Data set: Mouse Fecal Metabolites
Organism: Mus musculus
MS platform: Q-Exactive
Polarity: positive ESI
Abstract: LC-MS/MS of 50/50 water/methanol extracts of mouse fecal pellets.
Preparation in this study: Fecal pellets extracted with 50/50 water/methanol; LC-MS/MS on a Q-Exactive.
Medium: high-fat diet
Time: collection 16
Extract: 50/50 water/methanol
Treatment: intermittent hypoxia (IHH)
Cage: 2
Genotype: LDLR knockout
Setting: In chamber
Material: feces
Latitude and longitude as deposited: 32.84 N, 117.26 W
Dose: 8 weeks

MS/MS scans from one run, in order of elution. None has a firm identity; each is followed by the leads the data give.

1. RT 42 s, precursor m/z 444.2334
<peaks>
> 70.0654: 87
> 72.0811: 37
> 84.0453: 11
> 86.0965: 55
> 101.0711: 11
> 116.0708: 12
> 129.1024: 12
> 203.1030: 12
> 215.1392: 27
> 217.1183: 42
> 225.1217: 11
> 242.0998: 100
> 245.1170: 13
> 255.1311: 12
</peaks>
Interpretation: Small ions: 116.0708 C5H10NO2+, 101.0711 C4H9N2O+, 86.0965 C5H12N+, 84.0453 C4H6NO+, 72.0811 C4H10N+, 70.0654 C4H8N+. Commonly read as 86.0965 (leucine or isoleucine immonium), 70.0654 (proline immonium), though other structures fit. Formula candidates: C20H34N3O8+ (96% of fragment height). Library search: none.

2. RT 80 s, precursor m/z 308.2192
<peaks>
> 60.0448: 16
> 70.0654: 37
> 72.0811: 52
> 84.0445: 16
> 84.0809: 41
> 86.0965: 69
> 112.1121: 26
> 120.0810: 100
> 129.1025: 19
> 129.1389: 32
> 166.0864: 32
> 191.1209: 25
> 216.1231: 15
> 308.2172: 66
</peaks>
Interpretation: Tentative composition C13H30N3O5+.
Peak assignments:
  308.2172: precursor
  216.1231: C10H18NO4+
  166.0864: C9H12NO2+
  129.1389: C7H17N2+
  129.1025: C6H13N2O+
  120.0810: C8H10N+
  112.1121: C7H14N+
  86.0965: C5H12N+
  84.0809: C5H10N+
  84.0445: C4H6NO+
  72.0811: C4H10N+
  70.0654: C4H8N+
  60.0448: C2H6NO+
Ranked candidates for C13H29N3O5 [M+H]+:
  NCCCNCCCCNCC(=O)C(O)C(O)C(O)CO (in silico) (0.15)
  none of these (0.85)

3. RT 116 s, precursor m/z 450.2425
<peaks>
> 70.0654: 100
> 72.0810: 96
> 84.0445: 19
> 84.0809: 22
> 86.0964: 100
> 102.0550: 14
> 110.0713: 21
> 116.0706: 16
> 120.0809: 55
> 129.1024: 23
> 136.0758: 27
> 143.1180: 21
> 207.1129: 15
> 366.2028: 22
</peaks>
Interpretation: Small ions: 120.0809 C8H10N+, 116.0706 C5H10NO2+, 102.0550 C4H8NO2+, 86.0964 C5H12N+, 84.0809 C5H10N+, 84.0445 C4H6NO+, 72.0810 C4H10N+, 70.0654 C4H8N+. Commonly read as 120.0809 (phenylalanine immonium), 86.0964 (leucine or isoleucine immonium), 84.0809 (lysine or pipecolate immonium), though other structures fit. Formula candidates: C23H36N3O4S+ (97% of fragment height). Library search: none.

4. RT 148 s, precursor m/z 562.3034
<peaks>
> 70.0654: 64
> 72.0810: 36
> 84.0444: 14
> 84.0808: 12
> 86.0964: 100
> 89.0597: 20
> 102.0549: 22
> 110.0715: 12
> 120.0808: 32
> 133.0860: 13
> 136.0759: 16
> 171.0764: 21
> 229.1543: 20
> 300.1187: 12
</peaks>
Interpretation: Small ions: 120.0808 C8H10N+, 102.0549 C4H8NO2+, 89.0597 C4H9O2+, 86.0964 C5H12N+, 84.0808 C5H10N+, 84.0444 C4H6NO+, 72.0810 C4H10N+, 70.0654 C4H8N+. Commonly read as 120.0808 (phenylalanine immonium), 89.0597 (polyethylene glycol unit), 86.0964 (leucine or isoleucine immonium), though other structures fit. No confident formula. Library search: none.

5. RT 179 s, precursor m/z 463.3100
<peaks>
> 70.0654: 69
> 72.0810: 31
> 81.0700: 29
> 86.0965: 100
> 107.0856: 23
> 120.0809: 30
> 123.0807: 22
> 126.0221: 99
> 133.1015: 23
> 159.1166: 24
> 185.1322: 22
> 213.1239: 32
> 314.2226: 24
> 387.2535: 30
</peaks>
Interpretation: Small ions: 159.1166 C12H15+, 133.1015 C10H13+, 120.0809 C8H10N+, 107.0856 C8H11+, 86.0965 C5H12N+, 81.0700 C6H9+, 72.0810 C4H10N+, 70.0654 C4H8N+. Commonly read as 120.0809 (phenylalanine immonium), 86.0965 (leucine or isoleucine immonium), 70.0654 (proline immonium), though other structures fit. No confident formula. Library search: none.

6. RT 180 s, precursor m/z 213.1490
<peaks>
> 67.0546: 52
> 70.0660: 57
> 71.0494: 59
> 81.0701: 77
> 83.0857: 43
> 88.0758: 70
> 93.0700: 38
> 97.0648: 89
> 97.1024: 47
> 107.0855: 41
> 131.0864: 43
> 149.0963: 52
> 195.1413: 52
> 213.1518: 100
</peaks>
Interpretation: Small ions: 107.0855 C8H11+, 97.1024 C7H13+, 93.0700 C7H9+, 83.0857 C6H11+, 81.0701 C6H9+, 67.0546 C5H7+. No confident formula. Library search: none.

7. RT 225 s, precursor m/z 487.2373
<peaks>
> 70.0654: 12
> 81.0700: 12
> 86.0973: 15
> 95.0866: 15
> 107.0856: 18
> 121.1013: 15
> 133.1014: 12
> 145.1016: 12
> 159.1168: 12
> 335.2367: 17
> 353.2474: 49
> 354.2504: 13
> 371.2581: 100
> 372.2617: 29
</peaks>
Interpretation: Small ions: 159.1168 C12H15+, 145.1016 C11H13+, 133.1014 C10H13+, 121.1013 C9H13+, 107.0856 C8H11+, 95.0866 C7H11+, 86.0973 C5H12N+, 81.0700 C6H9+, 70.0654 C4H8N+. Commonly read as 86.0973 (leucine or isoleucine immonium), though other structures fit. No confident formula. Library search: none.

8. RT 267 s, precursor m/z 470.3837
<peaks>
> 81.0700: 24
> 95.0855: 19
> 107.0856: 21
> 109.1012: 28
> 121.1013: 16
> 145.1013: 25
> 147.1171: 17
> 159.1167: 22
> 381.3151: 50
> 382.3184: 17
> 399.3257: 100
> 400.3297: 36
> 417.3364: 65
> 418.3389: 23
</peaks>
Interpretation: Tentatively Latimerol, CC(CCCC(CO)CO)C1CCC2C3C(O)CC4CC(O)CCC4(C)C3CC(O)C12C or a related isomer (C27H48O5, [M+NH4]+).
Peak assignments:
  417.3364: C27H45O3+
  399.3257: C27H43O2+
  381.3151: C27H41O+
  159.1167: C12H15+
  147.1171: C11H15+
  145.1013: C11H13+
  121.1013: C9H13+
  109.1012: C8H13+
  107.0856: C8H11+
  95.0855: C7H11+
  81.0700: C6H9+
Ranked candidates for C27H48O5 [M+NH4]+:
  Latimerol, CC(CCCC(CO)CO)C1CCC2C3C(O)CC4CC(O)CCC4(C)C3CC(O)C12C (0.07)
  5beta-Bufol, CC(CCCC(C)(O)CO)C1CCC2C3C(O)CC4CC(O)CCC4(C)C3CC(O)C12C (0.05)
  none of these (0.88)

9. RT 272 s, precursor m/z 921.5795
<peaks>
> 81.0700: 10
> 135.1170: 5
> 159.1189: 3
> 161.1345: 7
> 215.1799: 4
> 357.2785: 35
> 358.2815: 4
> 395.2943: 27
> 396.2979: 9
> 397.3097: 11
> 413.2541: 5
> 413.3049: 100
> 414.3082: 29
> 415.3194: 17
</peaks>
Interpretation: A weak lead: PI O-42:8, C51H85O12P, [M+H]+.
Peak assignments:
  415.3194: C27H43O3+
  413.2541: C22H37O7+
  357.2785: C24H37O2+
  135.1170: C10H15+
  81.0700: C6H9+

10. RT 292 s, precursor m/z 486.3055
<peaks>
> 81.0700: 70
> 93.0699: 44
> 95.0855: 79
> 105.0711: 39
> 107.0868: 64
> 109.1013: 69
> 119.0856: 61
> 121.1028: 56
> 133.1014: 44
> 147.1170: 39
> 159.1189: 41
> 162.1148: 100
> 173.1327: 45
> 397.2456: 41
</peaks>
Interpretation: Small ions: 173.1327 C13H17+, 147.1170 C11H15+, 133.1014 C10H13+, 119.0856 C9H11+, 109.1013 C8H13+, 107.0868 C8H11+, 105.0711 C8H9+, 95.0855 C7H11+, 93.0699 C7H9+, 81.0700 C6H9+. No confident formula. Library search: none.

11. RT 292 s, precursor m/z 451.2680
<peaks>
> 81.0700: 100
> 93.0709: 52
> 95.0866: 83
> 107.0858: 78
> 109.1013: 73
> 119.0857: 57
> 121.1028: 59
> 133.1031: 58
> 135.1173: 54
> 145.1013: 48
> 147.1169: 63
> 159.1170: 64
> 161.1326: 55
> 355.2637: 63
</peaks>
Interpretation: Tentative composition C25H39O7+.
Peak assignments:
  355.2637: C24H35O2+
  161.1326: C12H17+
  159.1170: C12H15+
  147.1169: C11H15+
  145.1013: C11H13+
  135.1173: C10H15+
  119.0857: C9H11+
  109.1013: C8H13+
  107.0858: C8H11+
  95.0866: C7H11+
  93.0709: C7H9+
  81.0700: C6H9+

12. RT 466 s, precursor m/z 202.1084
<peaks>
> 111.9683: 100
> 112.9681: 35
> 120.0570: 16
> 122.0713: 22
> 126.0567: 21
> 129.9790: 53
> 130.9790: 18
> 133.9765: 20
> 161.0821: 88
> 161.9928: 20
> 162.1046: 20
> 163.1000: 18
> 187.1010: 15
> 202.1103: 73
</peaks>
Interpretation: Tentative composition C10H12N5+. This scan alone may not settle the call. Some main peaks are unassigned, so the spectrum may be mixed.
